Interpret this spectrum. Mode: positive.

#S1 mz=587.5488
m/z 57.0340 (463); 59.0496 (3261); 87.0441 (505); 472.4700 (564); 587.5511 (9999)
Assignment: Tentatively N-[2-(hexadecanoylamino)ethyl]octadecanamide, CCCCCCCCCCCCCCCCCC(=O)NCCNC(=O)CCCCCCCCCCCCCCC or a related isomer (C36H72N2O2, [M+Na]+). This ion alone may not settle the call. Confidence 0.67. Observed at 9.9 min.
Peaks:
57.0340 C3H5O+
59.0496 C3H7O+
87.0441 C4H7O2+
587.5511 C36H72N2NaO2+ (precursor)

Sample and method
Species: Mus musculus
MS platform: Q Exactive
Method: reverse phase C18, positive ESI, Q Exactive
Extract: methanol-water (1:1)
Title: ABX 3D Mouse Plates 1-16
Accession: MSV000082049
